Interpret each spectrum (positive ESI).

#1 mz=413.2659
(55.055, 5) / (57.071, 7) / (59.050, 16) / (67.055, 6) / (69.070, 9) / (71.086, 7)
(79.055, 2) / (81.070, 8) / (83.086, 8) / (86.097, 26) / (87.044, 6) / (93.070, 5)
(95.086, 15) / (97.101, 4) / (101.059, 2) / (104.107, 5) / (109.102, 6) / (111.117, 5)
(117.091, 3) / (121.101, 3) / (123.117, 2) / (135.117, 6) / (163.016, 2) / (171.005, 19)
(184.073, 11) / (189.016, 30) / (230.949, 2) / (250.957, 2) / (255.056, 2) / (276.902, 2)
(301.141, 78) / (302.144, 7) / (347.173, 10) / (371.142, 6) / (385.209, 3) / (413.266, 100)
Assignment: Low-mass fragments fit 135.117 C10H15+, 111.117 C8H15+, 109.102 C8H13+, 104.107 C5H14NO+, 97.101 C7H13+, 95.086 C7H11+, 93.070 C7H9+, 87.044 C4H7O2+, 86.097 C5H12N+, 83.086 C6H11+, 81.070 C6H9+, 71.086 C5H11+, 69.070 C5H9+, 67.055 C5H7+. No confident formula. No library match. Observed at 3467 s.

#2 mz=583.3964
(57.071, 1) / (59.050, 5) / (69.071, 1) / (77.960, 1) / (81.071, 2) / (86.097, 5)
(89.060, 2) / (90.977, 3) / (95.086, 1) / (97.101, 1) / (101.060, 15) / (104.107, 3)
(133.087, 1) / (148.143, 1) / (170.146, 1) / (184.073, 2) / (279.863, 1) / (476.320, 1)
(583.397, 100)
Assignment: Low-mass fragments fit 133.087 C6H13O3+, 104.107 C5H14NO+, 101.060 C5H9O2+, 97.101 C7H13+, 95.086 C7H11+, 89.060 C4H9O2+, 86.097 C5H12N+, 81.071 C6H9+. No confident formula. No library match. Observed at 3467 s.

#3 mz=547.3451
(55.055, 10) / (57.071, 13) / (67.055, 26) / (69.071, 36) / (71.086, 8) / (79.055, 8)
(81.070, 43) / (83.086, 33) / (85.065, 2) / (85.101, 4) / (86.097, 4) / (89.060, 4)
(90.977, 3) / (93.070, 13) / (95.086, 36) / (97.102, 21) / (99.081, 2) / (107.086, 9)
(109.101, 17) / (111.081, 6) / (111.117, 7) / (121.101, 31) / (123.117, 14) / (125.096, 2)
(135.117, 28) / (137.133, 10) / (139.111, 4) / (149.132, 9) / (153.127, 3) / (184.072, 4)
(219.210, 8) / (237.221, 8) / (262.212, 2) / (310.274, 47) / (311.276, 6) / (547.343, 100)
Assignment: Low-mass fragments fit 137.133 C10H17+, 135.117 C10H15+, 125.096 C8H13O+, 123.117 C9H15+, 121.101 C9H13+, 111.117 C8H15+, 111.081 C7H11O+, 109.101 C8H13+, 107.086 C8H11+, 97.102 C7H13+, 95.086 C7H11+, 93.070 C7H9+, 89.060 C4H9O2+, 86.097 C5H12N+, 85.101 C6H13+, 85.065 C5H9O+, 83.086 C6H11+, 81.070 C6H9+, 79.055 C6H7+, 71.086 C5H11+, 69.071 C5H9+, 67.055 C5H7+. No confident formula. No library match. Observed at 3467 s.

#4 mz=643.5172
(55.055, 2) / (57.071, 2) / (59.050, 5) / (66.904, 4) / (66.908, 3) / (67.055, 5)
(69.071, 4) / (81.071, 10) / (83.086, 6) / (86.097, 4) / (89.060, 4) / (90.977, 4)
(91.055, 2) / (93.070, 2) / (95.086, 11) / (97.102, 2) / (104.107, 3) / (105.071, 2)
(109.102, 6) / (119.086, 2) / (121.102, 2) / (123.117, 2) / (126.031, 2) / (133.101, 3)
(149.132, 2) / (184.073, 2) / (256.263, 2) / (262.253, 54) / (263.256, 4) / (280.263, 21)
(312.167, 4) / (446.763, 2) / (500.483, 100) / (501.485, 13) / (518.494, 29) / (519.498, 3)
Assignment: Tentatively CCCCCCCCCC=CCCC=CC(O)C(COP(=O)(O)CCN)NC(=O)CCCCCCCCCCCCCCC or a related isomer (C36H71N2O5P, [M+H]+). (p = 0.52). Observed at 3468 s.
Ranked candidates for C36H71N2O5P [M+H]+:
  CCCCCCCCCC=CCCC=CC(O)C(COP(=O)(O)CCN)NC(=O)CCCCCCCCCCCCCCC: 0.28
  not listed: 0.72
Annotated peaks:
  59.050 = C3H7O+
  67.055 = C5H7+
  81.071 = C6H9+
  83.086 = C6H11+
  86.097 = C5H12N+
  95.086 = C7H11+
  109.102 = C8H13+
  262.253 = C18H32N+
  280.263 = C18H34NO+
  500.483 = C34H62NO+
  518.494 = C34H64NO2+

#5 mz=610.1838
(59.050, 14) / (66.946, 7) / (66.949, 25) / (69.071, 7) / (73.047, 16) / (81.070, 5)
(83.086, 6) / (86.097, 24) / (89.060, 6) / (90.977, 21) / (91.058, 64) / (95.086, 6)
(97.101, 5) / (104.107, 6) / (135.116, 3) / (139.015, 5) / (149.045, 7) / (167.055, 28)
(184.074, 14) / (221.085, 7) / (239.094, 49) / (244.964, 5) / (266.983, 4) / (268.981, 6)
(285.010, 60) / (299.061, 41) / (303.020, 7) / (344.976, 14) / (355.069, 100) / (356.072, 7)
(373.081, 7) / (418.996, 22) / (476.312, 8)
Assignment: Reads as siloxane background ion. (p = 0.95). Observed at 3469 s.

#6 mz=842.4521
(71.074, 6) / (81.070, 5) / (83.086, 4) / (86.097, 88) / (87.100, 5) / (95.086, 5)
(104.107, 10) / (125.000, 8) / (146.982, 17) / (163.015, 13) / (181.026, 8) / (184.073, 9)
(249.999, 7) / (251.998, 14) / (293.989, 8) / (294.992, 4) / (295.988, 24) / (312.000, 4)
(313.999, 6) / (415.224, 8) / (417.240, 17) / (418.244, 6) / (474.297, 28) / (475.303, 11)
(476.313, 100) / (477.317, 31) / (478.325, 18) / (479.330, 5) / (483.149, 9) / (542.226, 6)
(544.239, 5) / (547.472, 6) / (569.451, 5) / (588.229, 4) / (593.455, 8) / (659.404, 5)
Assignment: Low-mass fragments fit 104.107 C5H14NO+, 86.097 C5H12N+. No confident formula. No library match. Observed at 3471 s.

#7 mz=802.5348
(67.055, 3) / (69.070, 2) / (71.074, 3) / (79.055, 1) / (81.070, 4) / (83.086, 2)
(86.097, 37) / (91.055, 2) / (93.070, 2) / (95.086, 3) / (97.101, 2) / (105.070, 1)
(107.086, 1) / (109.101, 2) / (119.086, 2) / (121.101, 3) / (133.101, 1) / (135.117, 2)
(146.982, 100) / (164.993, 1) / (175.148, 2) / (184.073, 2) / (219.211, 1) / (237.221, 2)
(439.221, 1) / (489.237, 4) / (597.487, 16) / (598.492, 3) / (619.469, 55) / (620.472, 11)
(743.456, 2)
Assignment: Best ion formula, uncertain: C44H78NNaO8P+. Class: Glycerophospholipids. (p = 0.78). Observed at 3472 s.
Annotated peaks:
  86.097 = C5H12N+
  146.982 = C2H5NaO4P+
  619.469 = C32H69NaO7P+

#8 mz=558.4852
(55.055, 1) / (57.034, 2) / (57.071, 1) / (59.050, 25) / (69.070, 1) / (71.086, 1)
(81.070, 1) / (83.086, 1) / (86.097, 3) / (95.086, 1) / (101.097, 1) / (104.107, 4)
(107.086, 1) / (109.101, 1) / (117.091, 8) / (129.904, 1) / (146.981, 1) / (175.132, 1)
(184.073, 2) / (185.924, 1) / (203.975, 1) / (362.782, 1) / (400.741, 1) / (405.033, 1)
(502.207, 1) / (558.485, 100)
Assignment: Probably Cer 34:2;O2, C34H65NO3, as [M+Na]+. Another ion of the same compound would help confirm this. (p = 0.87). Observed at 3473 s.
Annotated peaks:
  57.034 = C3H5O+
  59.050 = C3H7O+
  69.070 = C5H9+
  81.070 = C6H9+
  86.097 = C5H12N+
  95.086 = C7H11+
  104.107 = C5H14NO+
  117.091 = C6H13O2+
  558.485 = precursor

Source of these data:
Organism: Bathymodiolus brooksi
Instrument: Q Exactive
Preparation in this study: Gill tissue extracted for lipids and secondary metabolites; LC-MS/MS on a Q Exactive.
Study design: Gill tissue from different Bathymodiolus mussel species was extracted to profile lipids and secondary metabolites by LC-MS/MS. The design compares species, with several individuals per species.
Material: gill tissue
Project: Bathymodiolus comp
